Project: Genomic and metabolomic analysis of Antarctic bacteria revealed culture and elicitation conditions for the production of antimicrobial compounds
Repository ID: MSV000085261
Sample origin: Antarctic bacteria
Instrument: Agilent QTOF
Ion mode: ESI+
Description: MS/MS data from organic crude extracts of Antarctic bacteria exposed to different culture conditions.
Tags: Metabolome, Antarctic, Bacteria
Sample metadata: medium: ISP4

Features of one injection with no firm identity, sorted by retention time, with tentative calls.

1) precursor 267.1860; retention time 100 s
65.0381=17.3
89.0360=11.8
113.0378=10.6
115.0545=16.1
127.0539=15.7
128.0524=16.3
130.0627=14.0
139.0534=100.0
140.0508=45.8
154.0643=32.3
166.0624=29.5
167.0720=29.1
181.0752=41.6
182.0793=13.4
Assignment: Likely calcium adduct ion: CaC14H29NO+. Estimated probability 0.55.

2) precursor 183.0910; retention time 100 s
51.0223=49.3 C4H3+
63.0233=78.6 C5H3+
65.0371=36.8 C5H5+
75.0204=37.4
77.0380=84.2 C6H5+
80.0473=35.3
89.0382=31.3 C7H5+ loss of C5H6N2
101.0393=51.0 C8H5+ loss of C4H6N2
113.0393=100.0 C9H5+ loss of C3H6N2
115.0529=30.1 C9H7+ loss of C3H4N2
127.0541=35.7 C10H7+ loss of C2H4N2
128.0595=31.3
139.0524=36.7 C11H7+ loss of CH4N2
154.0629=32.3
Assignment: Ion C12H11N2+, likely [M+H]+ of C12H10N2; structure open. This scan alone may not settle the call. Estimated probability 0.92.
Possible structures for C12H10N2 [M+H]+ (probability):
5,10-dihydrophenazine, c1ccc2c(c1)Nc1ccccc1N2: 0.07
9H-carbazol-3-amine, Nc1ccc2[nH]c3ccccc3c2c1: 0.05
not listed: 0.88

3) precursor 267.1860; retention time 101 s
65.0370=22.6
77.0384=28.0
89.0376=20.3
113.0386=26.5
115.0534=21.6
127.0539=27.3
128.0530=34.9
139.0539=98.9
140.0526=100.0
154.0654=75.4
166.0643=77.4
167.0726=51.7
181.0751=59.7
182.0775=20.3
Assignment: Likely calcium adduct ion: CaC14H29NO+. Estimated probability 0.55.
